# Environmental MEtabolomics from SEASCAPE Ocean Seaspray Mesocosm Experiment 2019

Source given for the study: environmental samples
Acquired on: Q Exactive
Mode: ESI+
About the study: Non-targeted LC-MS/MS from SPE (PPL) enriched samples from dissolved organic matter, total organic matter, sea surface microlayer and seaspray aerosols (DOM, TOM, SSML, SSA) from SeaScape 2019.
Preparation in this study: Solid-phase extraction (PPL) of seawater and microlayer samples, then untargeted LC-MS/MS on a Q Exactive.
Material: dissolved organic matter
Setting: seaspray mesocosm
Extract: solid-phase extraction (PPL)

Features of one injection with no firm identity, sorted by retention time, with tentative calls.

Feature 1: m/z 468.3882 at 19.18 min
283.1750:9[C12H27O7+ (loss of C12H27N)] 239.1485:5[C10H23O6+] 195.1223:4[C8H19O5+] 177.1118:13 151.0959:4 133.0856:87 130.0860:4 117.0543:37[C5H9O3+] 107.0700:8[C4H11O3+] 89.0593:100 87.0436:3 85.1007:9[C6H13+] 71.0852:9[C5H11+] 57.0697:4
Result: Ion C24H54NO7+, likely [M+NH4]+ of C24H50O7; structure open. Likely class: Organooxygen compounds.
Ranked candidates for C24H50O7 [M+NH4]+: 0.34 Hexaethylene glycol monododecyl ether, CCCCCCCCCCCCOCCOCCOCCOCCOCCOCCO; 0.05 CCCCCCCCCCC(C)OCCOCCOCCOCCOCCOCCO (in silico); 0.61 other

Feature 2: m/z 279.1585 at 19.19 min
261.1654:6 255.0240:7 253.0699:7 251.1431:13 248.1199:19 247.1688:6 237.1271:11 221.0442:14 204.0434:10 193.0501:18[C10H9O4+ (loss of C6H14)] 177.0906:6[C11H13O2+ (loss of C5H10O2)] 149.1324:6[C11H17+ (loss of C5H6O4)] 149.0230:100[C8H5O3+ (loss of C8H18O)] 95.0855:6[C7H11+ (loss of C9H12O4)]
Result: Ion C16H23O4+, likely [M+H]+ of C16H22O4; structure open.
Ranked candidates for C16H22O4 [M+H]+: 0.10 Dibutyl phthalate, CCCCOC(=O)c1ccccc1C(=O)OCCCC; 0.03 Octyl hydrogen phthalate, CCCCCCCCOC(=O)c1ccccc1C(=O)O; 0.03 Diisobutyl phthalate, CC(C)COC(=O)c1ccccc1C(=O)OCC(C)C; 0.84 other

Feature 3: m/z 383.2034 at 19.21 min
383.2037:100[C18H32NaO7+ precursor] 328.1443:5 327.1410:35[C14H24NaO7+ (loss of C4H8)] 282.1379:2 281.1357:14[C13H22NaO5+ (loss of C5H10O2)] 271.0792:2[C10H16NaO7+ (loss of C8H16)] 268.1231:2 267.1199:17[C12H20NaO5+ (loss of C6H12O2)] 253.0679:1[C10H14NaO6+ (loss of C8H18O)] 225.0732:2[C9H14NaO5+ (loss of C9H18O2)] 211.0578:1 207.0622:5[C9H12NaO4+ (loss of C9H20O3)] 181.0838:1 149.0234:2[C8H5O3+]
Result: Likely Tributyl citrate, CCCCOC(=O)CC(O)(CC(=O)OCCCC)C(=O)OCCCC (C18H32O7, [M+Na]+).
Ranked candidates for C18H32O7 [M+Na]+: 0.87 Tributyl citrate, CCCCOC(=O)CC(O)(CC(=O)OCCCC)C(=O)OCCCC; 0.06 tris(2-methylpropyl) 2-hydroxypropane-1,2,3-tricarboxylate, CC(C)COC(=O)CC(O)(CC(=O)OCC(C)C)C(=O)OCC(C)C; 0.07 other

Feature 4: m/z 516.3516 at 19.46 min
291.2313:25[C19H31O2+] 247.2049:32[C17H27O+] 179.1063:19[C11H15O2+] 165.0906:20[C10H13O2+] 147.0803:11[C10H11O+] 135.0801:37[C9H11O+] 133.0854:15 131.0699:30[C6H11O3+] 121.0645:38[C8H9O+] 103.0386:100[C4H7O3+] 89.0593:18 87.0437:48[C4H7O2+] 85.1008:19[C6H13+] 71.0852:22[C5H11+]
Result: Tentatively CCCCCCCCCc1ccc(OCCOCCOCCOCCOCCOCC(=O)O)cc1 or a related isomer (C27H46O8, [M+NH4]+).
Ranked candidates for C27H46O8 [M+NH4]+: 0.42 CCCCCCCCCc1ccc(OCCOCCOCCOCCOCCOCC(=O)O)cc1; 0.08 CCC(C)CCC(CC)c1ccc(OCCOCCOCCOCCOCCOCC(=O)O)cc1; 0.50 other

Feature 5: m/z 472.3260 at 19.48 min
247.2049:29[C17H27O+] 197.1168:29[C11H17O3+] 179.1062:18[C11H15O2+] 177.0907:18[C11H13O2+] 165.0906:30[C10H13O2+] 149.0957:30[C10H13O+] 135.0801:59[C9H11O+] 131.0699:12[C6H11O3+] 121.0644:66[C8H9O+] 103.0386:100[C4H7O3+] 89.0592:19 87.0437:54[C4H7O2+] 85.1008:27[C6H13+] 71.0852:33[C5H11+]
Result: Tentatively CCCCCCCCCc1ccc(OCCOCCOCCOCCOCC(=O)O)cc1 or a related isomer (C25H42O7, [M+NH4]+).
Ranked candidates for C25H42O7 [M+NH4]+: 0.21 CCCCCCCCCc1ccc(OCCOCCOCCOCCOCC(=O)O)cc1; 0.09 CCC(C)CCC(CC)c1ccc(OCCOCCOCCOCCOCC(=O)O)cc1; 0.05 CCCCCCC(C)(C)c1ccc(OCCOCCOCCOCCOCC(=O)O)cc1 (in silico); 0.65 other

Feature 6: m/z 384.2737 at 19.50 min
242.0802:14 191.1795:16[C14H23+ (loss of C7H15NO5)] 177.0905:41[C11H13O2+] 149.0958:100[C10H13O+] 149.0598:15[C9H9O2+] 135.0801:44[C9H11O+] 133.0645:81[C9H9O+] 121.1011:19[C9H13+] 121.0647:24[C8H9O+] 109.1010:16[C8H13+] 103.0387:64[C4H7O3+] 87.0438:18[C4H7O2+] 85.1009:39[C6H13+] 71.0852:49[C5H11+]
Result: Ion C21H38NO5+, likely [M+NH4]+ of C21H34O5; structure open.

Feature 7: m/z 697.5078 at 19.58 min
624.2925:37 622.4863:27 491.5739:28 193.1018:28 186.2215:48 176.0156:26 157.1202:29 149.0236:46[C8H5O3+] 115.0752:56[C6H11O2+] 108.8880:25 99.0800:49[C6H11O+] 59.0489:33[C3H7O+] 57.0332:100[C3H5O+]
Result: Tentative composition C36H73O12+.

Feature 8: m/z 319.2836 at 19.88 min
287.1980:7 259.2042:7 189.0723:7 163.1102:7 151.0947:10 135.0798:6 133.0848:12 107.0691:7[C4H11O3+] 97.1001:8[C7H13+] 95.0845:7[C7H11+] 89.0594:100 85.1007:19[C6H13+] 71.0852:26[C5H11+] 57.0696:19[C4H9+]
Result: Tentatively Triethylene Glycol Monododecyl Ether, CCCCCCCCCCCCOCCOCCOCCO or a related isomer (C18H38O4, [M+H]+). This scan alone may not settle the call.

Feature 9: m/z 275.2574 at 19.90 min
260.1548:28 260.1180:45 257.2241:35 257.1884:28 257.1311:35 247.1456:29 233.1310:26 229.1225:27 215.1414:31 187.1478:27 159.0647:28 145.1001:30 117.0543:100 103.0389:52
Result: The ion is C16H35O3+. This scan alone may not settle the call.

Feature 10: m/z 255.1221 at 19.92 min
237.1629:7 199.1480:6 195.1174:8 185.0951:7 171.1162:6 149.0959:8[C10H13O+ (loss of C3H6O4)] 135.0806:10[C9H11O+ (loss of C4H8O4)] 133.0645:15[C9H9O+ (loss of C4H10O4)] 130.1590:6 121.0646:30[C8H9O+ (loss of C5H10O4)] 117.0543:100[C5H9O3+ (loss of C8H10O2)] 105.0694:10[C8H9+ (loss of C5H10O5)] 93.0695:7[C7H9+ (loss of C6H10O5)] 59.0489:19[C3H7O+ (loss of C10H12O4)]
Result: The ion is C13H19O5+. This scan alone may not settle the call.

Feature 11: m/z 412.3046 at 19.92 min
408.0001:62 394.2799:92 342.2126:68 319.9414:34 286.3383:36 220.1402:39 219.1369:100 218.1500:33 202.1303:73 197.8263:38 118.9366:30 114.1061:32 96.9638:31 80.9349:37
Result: The ion is C23H42NO5+. This scan alone may not settle the call.

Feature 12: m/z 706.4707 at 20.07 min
648.1040:5 643.6065:5 368.7976:6 329.9424:5 291.2303:10[C19H31O2+] 247.2048:27[C17H27O+] 188.8461:5 156.1538:6 147.0795:5[C10H11O+] 121.0634:8 117.0542:100[C5H9O3+] 85.1005:6[C6H13+] 71.0850:10[C5H11+] 59.0487:9[C3H7O+]
Result: Tentatively CCCCCCCCCc1ccc(OCCOCCOCCOCCOCCOCCOCCOCCOCCOCC(=O)OC)cc1 (C36H64O12, [M+NH4]+).
Ranked candidates for C36H64O12 [M+NH4]+: 0.59 CCCCCCCCCc1ccc(OCCOCCOCCOCCOCCOCCOCCOCCOCCOCC(=O)OC)cc1; 0.06 CCCCCCCCCc1ccc(OCCOCCOCCOCCOCCOCCOCCOCCOCCOCCC(=O)O)cc1; 0.35 other

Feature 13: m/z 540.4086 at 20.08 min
177.1109:2 168.9039:2 161.0800:6[C7H13O4+] 138.0725:2 133.0858:19[C6H13O3+] 117.0543:100[C5H9O3+] 107.0698:2 103.0385:2 89.0593:25[C4H9O2+] 80.9302:2 80.0948:2 71.0852:3 59.0487:7[C3H7O+] 57.0696:4
Result: Likely CCCCCCCCCCCCOCCOCCOCCOCCOCCOCCOCC(=O)OC or a close isomer (C27H54O9, [M+NH4]+). Likely class: Carboxylic acids and derivatives.
Ranked candidates for C27H54O9 [M+NH4]+: 0.75 CCCCCCCCCCCCOCCOCCOCCOCCOCCOCCOCC(=O)OC; 0.25 other

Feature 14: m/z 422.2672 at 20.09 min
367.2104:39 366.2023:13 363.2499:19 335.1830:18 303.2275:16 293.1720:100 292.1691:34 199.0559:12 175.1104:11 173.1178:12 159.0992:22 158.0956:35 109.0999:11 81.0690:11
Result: The ion is C27H36NO3+. This scan alone may not settle the call. Some main peaks are unassigned, so the spectrum may be mixed.

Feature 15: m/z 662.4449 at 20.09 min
291.2306:11[C19H31O2+] 247.2052:31[C17H27O+] 194.8189:2 165.0893:5 161.0793:5 149.0945:4 147.0793:6[C10H11O+] 121.0647:9[C8H9O+] 117.0543:100[C5H9O3+] 89.0589:3 87.0436:7[C4H7O2+] 85.1009:8[C6H13+] 71.0853:9[C5H11+] 59.0488:8[C3H7O+]
Result: Tentatively CCCCCCCCCc1ccc(OCCOCCOCCOCCOCCOCCOCCOCCOCC(=O)OC)cc1 or a related isomer (C34H60O11, [M+NH4]+).
Ranked candidates for C34H60O11 [M+NH4]+: 0.40 CCCCCCCCCc1ccc(OCCOCCOCCOCCOCCOCCOCCOCCOCC(=O)OC)cc1; 0.05 CCCCCCCCCc1ccc(OCCOCCOCCOCCOCCOCCOCCOCCOCCC(=O)O)cc1; 0.03 CCC(C)(C)CC(C)(C)c1ccc(OCCOCCOCCOCCOCCOCCOCCOCCOCC(=O)OC)cc1 (in silico); 0.52 other

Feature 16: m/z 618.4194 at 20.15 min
291.2314:14[C19H31O2+] 247.2054:27[C17H27O+] 165.0911:4[C10H13O2+] 161.0810:6[C7H13O4+] 149.0956:4[C10H13O+] 147.0802:7[C10H11O+] 121.0646:10[C8H9O+] 117.0544:100[C5H9O3+] 89.0592:4[C4H9O2+] 87.0439:6[C4H7O2+] 85.1009:8[C6H13+] 71.0853:9[C5H11+] 59.0489:10[C3H7O+] 57.0697:2
Result: Tentatively CCCCCCCCCc1ccc(OCCOCCOCCOCCOCCOCCOCCOCC(=O)OC)cc1 or a related isomer (C32H56O10, [M+NH4]+).
Ranked candidates for C32H56O10 [M+NH4]+: 0.35 CCCCCCCCCc1ccc(OCCOCCOCCOCCOCCOCCOCCOCC(=O)OC)cc1; 0.07 CCCCCCCCCc1ccc(OCCOCCOCCOCCOCCOCCOCCOCCC(=O)O)cc1; 0.58 other

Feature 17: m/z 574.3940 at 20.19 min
291.2317:13[C19H31O2+] 247.2055:24[C17H27O+] 165.0909:5[C10H13O2+] 161.0808:5[C7H13O4+] 149.0964:3 147.0805:5[C10H11O+] 135.0803:3 121.0646:10[C8H9O+] 117.0545:100[C5H9O3+] 89.0596:4 87.0439:5[C4H7O2+] 85.1009:8[C6H13+] 71.0853:10[C5H11+] 59.0489:10[C3H7O+]
Result: Tentatively CCCCCCCCCc1ccc(OCCOCCOCCOCCOCCOCCOCC(=O)OC)cc1 or a related isomer (C30H52O9, [M+NH4]+).
Ranked candidates for C30H52O9 [M+NH4]+: 0.41 CCCCCCCCCc1ccc(OCCOCCOCCOCCOCCOCCOCC(=O)OC)cc1; 0.19 CCCCCCCCCc1ccc(OCCOCCOCCOCCOCCOCCOCCC(=O)O)cc1; 0.40 other

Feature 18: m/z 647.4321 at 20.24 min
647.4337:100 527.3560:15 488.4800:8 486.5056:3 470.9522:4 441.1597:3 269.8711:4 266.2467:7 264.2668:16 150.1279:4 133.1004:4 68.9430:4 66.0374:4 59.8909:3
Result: Small ions: 150.1279 C10H16N+, 133.1004 C10H13+. Formula: undetermined. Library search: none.

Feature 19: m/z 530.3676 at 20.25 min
291.2316:11[C19H31O2+] 248.2087:3 247.2054:22[C17H27O+] 165.0908:9[C10H13O2+] 161.0807:5[C7H13O4+] 147.0803:6[C10H11O+] 121.0645:13[C8H9O+] 118.0577:4 117.0544:100[C5H9O3+] 89.0595:3 87.0438:4[C4H7O2+] 85.1009:8[C6H13+] 71.0853:9[C5H11+] 59.0489:8[C3H7O+]
Result: Tentatively CCCCCCCCCc1ccc(OCCOCCOCCOCCOCCOCC(=O)OC)cc1 or a related isomer (C28H48O8, [M+NH4]+).
Ranked candidates for C28H48O8 [M+NH4]+: 0.27 CCCCCCCCCc1ccc(OCCOCCOCCOCCOCCOCC(=O)OC)cc1; 0.09 CCCCCCC(C)(C)c1ccc(OCCOCCOCCOCCOCCOCC(=O)OC)cc1 (in silico); 0.64 other

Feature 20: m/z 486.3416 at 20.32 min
291.2315:7[C19H31O2+ (loss of C7H17NO5)] 248.2085:3 247.2053:19[C17H27O+] 165.0908:7[C10H13O2+] 161.0805:4 147.0803:5[C10H11O+] 135.0802:4 121.0645:16[C8H9O+] 118.0577:4 117.0543:100[C5H9O3+] 87.0437:3 85.1009:9[C6H13+] 71.0852:10[C5H11+] 59.0489:8[C3H7O+]
Result: Tentatively CCCCCCCCCc1ccc(OCCOCCOCCOCCOCC(=O)OC)cc1 or a related isomer (C26H44O7, [M+NH4]+).
Ranked candidates for C26H44O7 [M+NH4]+: 0.27 CCCCCCCCCc1ccc(OCCOCCOCCOCCOCC(=O)OC)cc1; 0.73 other

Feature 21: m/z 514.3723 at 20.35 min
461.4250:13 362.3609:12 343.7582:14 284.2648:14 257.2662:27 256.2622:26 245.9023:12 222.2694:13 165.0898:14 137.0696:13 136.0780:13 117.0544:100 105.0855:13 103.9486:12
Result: Tentative composition C28H52NO7+.

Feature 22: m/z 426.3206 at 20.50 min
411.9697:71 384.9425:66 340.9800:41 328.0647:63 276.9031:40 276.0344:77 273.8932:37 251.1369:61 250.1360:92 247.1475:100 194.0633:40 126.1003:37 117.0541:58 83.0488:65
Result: Tentative composition C24H44NO5+.

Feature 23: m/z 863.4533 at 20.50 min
863.4525:100[C47H68NaO13+ precursor] 738.3889:7 737.3860:14 694.4011:6 693.3970:14 395.2194:10[C23H32NaO4+] 393.2380:2[C24H34NaO3+] 393.1467:2 365.1541:5[C26H21O2+] 303.7968:2 289.8381:2 233.9870:2 178.9541:2 149.0582:2
Result: Ion C47H68NaO13+, likely [M+Na]+ of C47H68O13; structure open. This ion alone may not settle the call.

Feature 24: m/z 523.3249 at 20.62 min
455.2791:100[C28H39O5+ (loss of CH8O3)] 437.2673:75[C28H37O4+ (loss of CH10O4)] 427.2839:34[C27H39O4+ (loss of C2H8O4)] 383.2200:29 371.2224:24 327.1939:26 317.1724:35 299.1995:55[C20H27O2+] 245.1528:38[C16H21O2+] 155.0699:37[C8H11O3+] 149.0959:29[C10H13O+] 127.0747:42[C7H11O2+] 109.1009:44[C8H13+] 83.0489:24[C5H7O+]
Result: Ion C29H47O8+, likely [M+H]+ of C29H46O8; structure open.

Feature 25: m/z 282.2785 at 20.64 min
282.2786:85[C18H36NO+ precursor] 265.2522:47[C18H33O+ (loss of NH3)] 247.2416:69[C18H31+ (loss of H2O + NH3)] 149.1322:47[C11H17+ (loss of C7H19NO)] 135.1166:61[C10H15+ (loss of C8H21NO)] 121.1009:48[C9H13+ (loss of C9H23NO)] 114.0910:52[C6H12NO+ (loss of C12H24)] 111.1165:52[C8H15+ (loss of C10H21NO)] 109.1008:39[C8H13+ (loss of C10H23NO)] 100.0753:43[C5H10NO+ (loss of C13H26)] 97.1008:100[C7H13+ (loss of C11H23NO)] 95.0852:53[C7H11+ (loss of C11H25NO)] 83.0852:82[C6H11+ (loss of C12H25NO)] 69.0696:53[C5H9+]
Result: Tentatively the lipid FA 18:1 amide (C18H35NO, [M+H]+).

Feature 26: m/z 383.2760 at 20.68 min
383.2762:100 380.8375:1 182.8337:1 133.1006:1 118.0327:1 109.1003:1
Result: Tentative composition C20H40NaO5+. This ion alone may not settle the call.

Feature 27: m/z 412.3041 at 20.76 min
407.9971:11 329.1706:7 328.0794:11 177.0901:12[C11H13O2+] 149.0954:14[C10H13O+] 135.0799:11[C9H11O+] 133.0641:13[C9H9O+] 131.0696:14[C6H11O3+] 121.0644:13[C8H9O+] 117.0542:100[C5H9O3+] 107.0844:5[C8H11+] 103.0383:17[C4H7O3+] 85.1008:25[C6H13+] 71.0851:20[C5H11+]
Result: Ion C23H42NO5+, likely [M+NH4]+ of C23H38O5; structure open.

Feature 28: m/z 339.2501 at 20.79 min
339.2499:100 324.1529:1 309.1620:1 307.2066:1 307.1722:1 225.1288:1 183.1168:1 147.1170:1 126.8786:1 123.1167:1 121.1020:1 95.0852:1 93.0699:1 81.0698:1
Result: Tentative composition C18H36NaO4+.

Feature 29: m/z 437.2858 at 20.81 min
437.2827:48[C23H42NaO6+ precursor] 431.9970:7 419.2921:5 416.9525:4 377.2657:100[C21H38NaO4+ (loss of C2H4O2)] 317.2446:18[C19H34NaO2+ (loss of C4H8O4)] 295.1694:4 159.1163:6[C12H15+] 137.1322:6[C10H17+] 123.1159:5[C9H15+] 121.1011:6[C9H13+] 109.1004:10[C8H13+] 95.0849:6[C7H11+] 81.0693:4
Result: Tentative composition C23H42NaO6+.
Ranked candidates for C23H42O6 [M+Na]+: 0.04 CCCCCC(CCCC(CCCCCC(C)(C)C(=O)OC)C(=O)O)OC(C)=O; 0.03 CCOC(=O)CCCCCCC(CCCC(CCCC(C)C)OC(C)=O)C(=O)O; 0.93 other
